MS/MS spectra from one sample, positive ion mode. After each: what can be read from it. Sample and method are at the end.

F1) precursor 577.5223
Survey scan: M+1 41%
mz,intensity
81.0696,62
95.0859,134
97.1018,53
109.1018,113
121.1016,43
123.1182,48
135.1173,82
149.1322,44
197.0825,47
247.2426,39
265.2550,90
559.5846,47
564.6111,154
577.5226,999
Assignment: Ion formula C37H69O4+; adduct and structure open. Confidence 0.96. Elutes at 875 s.
Fragment ions: 81.0696 C6H9+; 95.0859 C7H11+; 97.1018 C7H13+; 109.1018 C8H13+; 121.1016 C9H13+; 123.1182 C9H15+; 135.1173 C10H15+; 149.1322 C11H17+; 197.0825 C10H13O4+; 247.2426 C18H31+; 265.2550 C18H33O+; 577.5226 C37H69O4+ precursor

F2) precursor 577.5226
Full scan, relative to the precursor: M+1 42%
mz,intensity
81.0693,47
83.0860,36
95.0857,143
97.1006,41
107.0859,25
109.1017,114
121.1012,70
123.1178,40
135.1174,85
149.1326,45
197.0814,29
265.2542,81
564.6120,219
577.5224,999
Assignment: Ion formula C37H69O4+; adduct and structure open. Class: Glycerolipids. Confidence 0.96. Elutes at 876 s.
Fragment ions: 81.0693 C6H9+; 83.0860 C6H11+; 95.0857 C7H11+; 97.1006 C7H13+; 107.0859 C8H11+; 109.1017 C8H13+; 121.1012 C9H13+; 123.1178 C9H15+; 135.1174 C10H15+; 149.1326 C11H17+; 197.0814 C10H13O4+; 265.2542 C18H33O+; 577.5224 C37H69O4+ precursor

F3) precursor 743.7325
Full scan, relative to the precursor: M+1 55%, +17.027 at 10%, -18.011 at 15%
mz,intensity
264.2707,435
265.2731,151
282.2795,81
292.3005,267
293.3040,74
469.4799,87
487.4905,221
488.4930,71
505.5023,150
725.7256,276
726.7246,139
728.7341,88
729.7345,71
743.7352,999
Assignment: No annotation. Elutes at 881 s.

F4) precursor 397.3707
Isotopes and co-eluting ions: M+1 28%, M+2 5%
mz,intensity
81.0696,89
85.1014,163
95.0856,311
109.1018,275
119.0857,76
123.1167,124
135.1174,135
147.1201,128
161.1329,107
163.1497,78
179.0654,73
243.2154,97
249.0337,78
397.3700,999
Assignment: Tentative formulas, best first: C25H49O3+ (score 0.62, explains 61%). If C25H49O3+: fragments: 163.1497 C12H19+, 161.1329 C12H17+, 135.1174 C10H15+, 123.1167 C9H15+, 119.0857 C9H11+, 109.1018 C8H13+, 95.0856 C7H11+, 85.1014 C6H13+, 81.0696 C6H9+. Elutes at 881 s.

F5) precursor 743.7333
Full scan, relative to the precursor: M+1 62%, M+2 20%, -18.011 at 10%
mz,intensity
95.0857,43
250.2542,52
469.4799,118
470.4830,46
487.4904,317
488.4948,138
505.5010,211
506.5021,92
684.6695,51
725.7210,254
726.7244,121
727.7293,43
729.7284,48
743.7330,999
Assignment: Mass differences fit H2O to 725.7210. Low-mass fragments fit 95.0857 C7H11+. Elutes at 878 s.

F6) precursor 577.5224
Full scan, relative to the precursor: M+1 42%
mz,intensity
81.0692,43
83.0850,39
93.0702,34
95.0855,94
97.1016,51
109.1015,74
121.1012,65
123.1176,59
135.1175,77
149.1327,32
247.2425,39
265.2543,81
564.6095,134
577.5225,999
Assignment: Ion formula C37H69O4+; adduct and structure open. Confidence 1.00. Elutes at 878 s.
Fragment ions: 81.0692 C6H9+; 83.0850 C6H11+; 93.0702 C7H9+; 95.0855 C7H11+; 97.1016 C7H13+; 109.1015 C8H13+; 121.1012 C9H13+; 123.1176 C9H15+; 135.1175 C10H15+; 149.1327 C11H17+; 247.2425 C18H31+; 265.2543 C18H33O+; 577.5225 C37H69O4+ precursor

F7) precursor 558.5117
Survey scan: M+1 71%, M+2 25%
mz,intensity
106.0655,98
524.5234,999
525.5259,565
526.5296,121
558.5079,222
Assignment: Likely inorganic or metal-containing ion. Confidence 0.80. Elutes at 884 s.

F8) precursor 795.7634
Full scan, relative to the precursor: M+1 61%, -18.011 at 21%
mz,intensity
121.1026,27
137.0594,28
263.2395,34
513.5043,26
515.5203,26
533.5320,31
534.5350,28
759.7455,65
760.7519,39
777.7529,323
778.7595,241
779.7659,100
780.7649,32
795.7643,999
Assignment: Mass differences fit H2O to 777.7529. Low-mass fragments fit 121.1026 C9H13+. Elutes at 885 s.

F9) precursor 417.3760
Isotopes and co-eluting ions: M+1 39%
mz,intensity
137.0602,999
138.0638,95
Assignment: Ion formula probably C28H49O2+. Confidence 0.67. Elutes at 874 s.
Fragment ions: 137.0602 C8H9O2+

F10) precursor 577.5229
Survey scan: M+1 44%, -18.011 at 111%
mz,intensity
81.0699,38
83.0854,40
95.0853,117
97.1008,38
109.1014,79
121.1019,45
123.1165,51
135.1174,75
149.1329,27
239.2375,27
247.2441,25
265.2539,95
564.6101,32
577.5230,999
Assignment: Likely formula C37H70O5 ([M+H-H2O]+, ion C37H69O4+). Confidence 0.92. Elutes at 883 s.
Fragment ions: 81.0699 C6H9+; 83.0854 C6H11+; 95.0853 C7H11+; 97.1008 C7H13+; 109.1014 C8H13+; 121.1019 C9H13+; 123.1165 C9H15+; 135.1174 C10H15+; 149.1329 C11H17+; 239.2375 C16H31O+; 247.2441 C18H31+; 265.2539 C18H33O+; 577.5230 C37H69O4+ precursor

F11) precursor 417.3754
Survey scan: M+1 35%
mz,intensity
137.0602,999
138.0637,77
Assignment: Ion formula probably C28H49O2+. Confidence 0.67. Elutes at 876 s.
Fragment ions: 137.0602 C8H9O2+

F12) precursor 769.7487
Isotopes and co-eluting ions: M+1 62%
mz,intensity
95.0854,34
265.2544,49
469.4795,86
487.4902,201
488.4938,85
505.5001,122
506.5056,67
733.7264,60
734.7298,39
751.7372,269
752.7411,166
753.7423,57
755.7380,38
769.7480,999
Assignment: Ion formula probably C52H97O3+. Another ion of the same compound would help confirm this. Confidence 0.77. Elutes at 876 s.
Fragment ions: 95.0854 C7H11+; 265.2544 C18H33O+; 469.4795 C34H61+; 487.4902 C34H63O+; 505.5001 C34H65O2+; 733.7264 C52H93O+ loss of 2 H2O; 734.7298 C52H94O+•; 751.7372 C52H95O2+ loss of H2O; 752.7411 C52H96O2+•; 769.7480 C52H97O3+ precursor

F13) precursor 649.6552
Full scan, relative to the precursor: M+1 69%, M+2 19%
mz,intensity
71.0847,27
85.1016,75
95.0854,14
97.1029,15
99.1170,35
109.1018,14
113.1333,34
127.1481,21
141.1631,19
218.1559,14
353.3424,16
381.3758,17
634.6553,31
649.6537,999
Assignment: Tentative formulas, best first: C43H85O3+ (score 0.57, explains 61%). If right, neutral C43H84O3, [M+H]+. If C43H85O3+: peaks explained: 381.3758 C25H49O2+, 353.3424 C23H45O2+, 127.1481 C9H19+, 113.1333 C8H17+, 109.1018 C8H13+, 99.1170 C7H15+, 95.0854 C7H11+, 85.1016 C6H13+, 71.0847 C5H11+. Elutes at 883 s.

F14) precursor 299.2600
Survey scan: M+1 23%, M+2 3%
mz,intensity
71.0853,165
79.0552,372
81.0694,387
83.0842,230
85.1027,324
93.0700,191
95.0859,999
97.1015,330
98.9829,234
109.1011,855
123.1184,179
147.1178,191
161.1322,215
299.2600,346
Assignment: Ion formula C18H35O3+; adduct and structure open. This scan alone may not settle the call. Confidence 0.97. Elutes at 885 s.
Fragment ions: 71.0853 C5H11+; 79.0552 C6H7+; 81.0694 C6H9+; 93.0700 C7H9+; 95.0859 C7H11+; 97.1015 C7H13+; 109.1011 C8H13+ loss of C10H22O3; 147.1178 C11H15+ loss of C7H20O3; 161.1322 C12H17+ loss of C6H18O3; 299.2600 C18H35O3+ precursor

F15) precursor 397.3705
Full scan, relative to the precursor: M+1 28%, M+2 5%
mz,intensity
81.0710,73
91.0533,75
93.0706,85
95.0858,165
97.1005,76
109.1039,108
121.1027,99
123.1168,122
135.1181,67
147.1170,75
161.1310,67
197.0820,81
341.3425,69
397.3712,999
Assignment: Ion formula probably C25H49O3+. Confidence 0.61. Elutes at 879 s.
Fragment ions: 81.0710 C6H9+; 93.0706 C7H9+; 95.0858 C7H11+; 97.1005 C7H13+; 123.1168 C9H15+; 135.1181 C10H15+; 147.1170 C11H15+; 341.3425 C22H45O2+ loss of C3H4O; 397.3712 C25H49O3+ precursor

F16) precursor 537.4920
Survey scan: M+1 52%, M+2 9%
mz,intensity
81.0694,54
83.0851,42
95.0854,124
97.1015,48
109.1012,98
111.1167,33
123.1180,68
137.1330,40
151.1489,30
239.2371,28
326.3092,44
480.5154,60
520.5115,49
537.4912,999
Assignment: Ion formula probably C34H65O4+. Elutes at 876 s.
Fragment ions: 81.0694 C6H9+; 83.0851 C6H11+; 95.0854 C7H11+; 97.1015 C7H13+; 109.1012 C8H13+; 111.1167 C8H15+; 123.1180 C9H15+; 137.1330 C10H17+; 151.1489 C11H19+; 239.2371 C16H31O+; 537.4912 C34H65O4+ precursor

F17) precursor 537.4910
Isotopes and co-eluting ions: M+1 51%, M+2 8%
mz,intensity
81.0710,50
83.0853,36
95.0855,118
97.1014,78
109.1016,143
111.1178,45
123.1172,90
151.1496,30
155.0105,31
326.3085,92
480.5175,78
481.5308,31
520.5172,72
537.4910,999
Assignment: Ion formula probably C34H65O4+. Elutes at 879 s.
Fragment ions: 81.0710 C6H9+; 83.0853 C6H11+; 95.0855 C7H11+; 97.1014 C7H13+; 109.1016 C8H13+; 111.1178 C8H15+; 123.1172 C9H15+; 151.1496 C11H19+; 537.4910 C34H65O4+ precursor

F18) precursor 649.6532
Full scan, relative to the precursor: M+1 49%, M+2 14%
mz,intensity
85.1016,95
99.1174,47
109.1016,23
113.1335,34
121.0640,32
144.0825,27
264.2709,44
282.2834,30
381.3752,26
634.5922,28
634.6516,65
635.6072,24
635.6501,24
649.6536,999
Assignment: Low-mass fragments fit 113.1335 C8H17+, 109.1016 C8H13+, 99.1174 C7H15+, 85.1016 C6H13+. Elutes at 886 s.

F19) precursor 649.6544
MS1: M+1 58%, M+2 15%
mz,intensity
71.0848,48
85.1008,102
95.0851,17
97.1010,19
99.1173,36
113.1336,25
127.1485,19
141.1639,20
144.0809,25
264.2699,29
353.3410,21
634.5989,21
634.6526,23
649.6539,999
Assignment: Tentative formulas, best first: C43H85O3+ (score 0.72, explains 60%). If right, neutral C43H84O3, [M+H]+. If C43H85O3+: fragment formulas: 353.3410 C23H45O2+, 141.1639 C10H21+, 127.1485 C9H19+, 113.1336 C8H17+, 99.1173 C7H15+, 97.1010 C7H13+, 95.0851 C7H11+, 85.1008 C6H13+, 71.0848 C5H11+. Elutes at 884 s.

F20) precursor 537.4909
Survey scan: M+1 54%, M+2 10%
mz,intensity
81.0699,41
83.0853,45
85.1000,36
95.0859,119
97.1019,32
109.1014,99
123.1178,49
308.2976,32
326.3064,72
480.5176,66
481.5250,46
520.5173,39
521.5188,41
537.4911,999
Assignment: Ion formula probably C34H65O4+. Elutes at 881 s.
Fragment ions: 81.0699 C6H9+; 83.0853 C6H11+; 95.0859 C7H11+; 97.1019 C7H13+; 109.1014 C8H13+; 123.1178 C9H15+; 537.4911 C34H65O4+ precursor

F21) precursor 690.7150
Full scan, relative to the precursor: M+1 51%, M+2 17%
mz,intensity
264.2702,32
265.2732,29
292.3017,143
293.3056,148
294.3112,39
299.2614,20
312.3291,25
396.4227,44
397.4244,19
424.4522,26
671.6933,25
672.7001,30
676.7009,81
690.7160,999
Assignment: Ion formula probably C46H92NO2+. Confidence 0.50. Elutes at 875 s.
Fragment ions: 264.2702 C18H34N+; 292.3017 C20H38N+; 312.3291 C20H42NO+; 396.4227 C26H54NO+; 424.4522 C28H58NO+; 672.7001 C46H90NO+ loss of H2O; 676.7009 C45H90NO2+ loss of CH2; 690.7160 C46H92NO2+ precursor

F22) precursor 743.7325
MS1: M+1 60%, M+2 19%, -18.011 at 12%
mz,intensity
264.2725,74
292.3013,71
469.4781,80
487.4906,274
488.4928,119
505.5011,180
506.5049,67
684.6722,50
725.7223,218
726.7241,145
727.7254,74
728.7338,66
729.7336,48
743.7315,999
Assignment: Mass differences fit H2O to 725.7223. Elutes at 880 s.

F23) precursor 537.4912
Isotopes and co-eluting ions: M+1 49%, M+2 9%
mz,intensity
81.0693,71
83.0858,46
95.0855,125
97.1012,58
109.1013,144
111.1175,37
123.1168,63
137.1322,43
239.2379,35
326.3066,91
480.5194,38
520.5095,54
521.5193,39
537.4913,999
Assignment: Ion formula probably C34H65O4+. Elutes at 877 s.
Fragment ions: 81.0693 C6H9+; 83.0858 C6H11+; 95.0855 C7H11+; 97.1012 C7H13+; 109.1013 C8H13+; 111.1175 C8H15+; 123.1168 C9H15+; 137.1322 C10H17+; 239.2379 C16H31O+; 537.4913 C34H65O4+ precursor

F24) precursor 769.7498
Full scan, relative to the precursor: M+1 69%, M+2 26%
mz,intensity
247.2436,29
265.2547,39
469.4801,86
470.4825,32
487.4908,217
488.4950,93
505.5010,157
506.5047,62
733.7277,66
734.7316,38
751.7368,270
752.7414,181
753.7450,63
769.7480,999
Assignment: Ion formula probably C52H97O3+. Another ion of the same compound would help confirm this. Confidence 0.73. Elutes at 881 s.
Fragment ions: 247.2436 C18H31+; 265.2547 C18H33O+; 469.4801 C34H61+; 487.4908 C34H63O+; 505.5010 C34H65O2+; 733.7277 C52H93O+ loss of 2 H2O; 734.7316 C52H94O+•; 751.7368 C52H95O2+ loss of H2O; 752.7414 C52H96O2+•; 769.7480 C52H97O3+ precursor

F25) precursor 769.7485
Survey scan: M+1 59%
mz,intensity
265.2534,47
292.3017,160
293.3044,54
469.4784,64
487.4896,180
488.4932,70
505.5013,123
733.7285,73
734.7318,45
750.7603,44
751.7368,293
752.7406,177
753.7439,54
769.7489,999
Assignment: Mass differences fit H2O to 751.7368, 2 H2O to 733.7285. Elutes at 884 s.

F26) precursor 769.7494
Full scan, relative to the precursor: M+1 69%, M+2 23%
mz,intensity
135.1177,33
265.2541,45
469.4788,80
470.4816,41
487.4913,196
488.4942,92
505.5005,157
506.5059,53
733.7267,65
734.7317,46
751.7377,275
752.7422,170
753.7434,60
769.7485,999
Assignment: Ion formula probably C52H97O3+. Another ion of the same compound would help confirm this. Confidence 0.72. Elutes at 883 s.
Fragment ions: 135.1177 C10H15+; 265.2541 C18H33O+; 469.4788 C34H61+; 487.4913 C34H63O+; 505.5005 C34H65O2+; 733.7267 C52H93O+ loss of 2 H2O; 734.7317 C52H94O+•; 751.7377 C52H95O2+ loss of H2O; 752.7422 C52H96O2+•; 769.7485 C52H97O3+ precursor

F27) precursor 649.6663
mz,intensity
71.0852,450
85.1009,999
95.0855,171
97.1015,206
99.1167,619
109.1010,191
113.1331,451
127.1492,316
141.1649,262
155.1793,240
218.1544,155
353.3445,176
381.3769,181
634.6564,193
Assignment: Ion formula probably C42H85N2O2+. Confidence 0.51. The spectrum may be mixed. Elutes at 881 s.
Fragment ions: 71.0852 C5H11+; 85.1009 C6H13+; 95.0855 C7H11+; 97.1015 C7H13+; 99.1167 C7H15+; 109.1010 C8H13+; 113.1331 C8H17+; 127.1492 C9H19+; 141.1649 C10H21+; 155.1793 C11H23+; 353.3445 C23H45O2+

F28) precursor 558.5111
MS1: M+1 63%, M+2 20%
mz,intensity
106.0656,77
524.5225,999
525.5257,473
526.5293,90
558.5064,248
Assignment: Likely inorganic or metal-containing ion. Confidence 0.80. Elutes at 886 s.

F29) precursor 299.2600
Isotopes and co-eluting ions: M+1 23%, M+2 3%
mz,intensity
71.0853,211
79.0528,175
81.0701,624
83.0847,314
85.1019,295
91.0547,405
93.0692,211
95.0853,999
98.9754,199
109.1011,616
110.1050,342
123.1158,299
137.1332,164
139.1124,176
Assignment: Tentatively the lipid MG 15:0 (C18H36O4, [M+H-H2O]+). Confidence 0.52. Elutes at 882 s.
Fragment ions: 71.0853 C5H11+; 81.0701 C6H9+; 85.1019 C6H13+; 91.0547 C7H7+; 93.0692 C7H9+; 95.0853 C7H11+; 109.1011 C8H13+ loss of C10H22O3; 137.1332 C10H17+ loss of C8H18O3; 139.1124 C9H15O+ loss of C9H20O2

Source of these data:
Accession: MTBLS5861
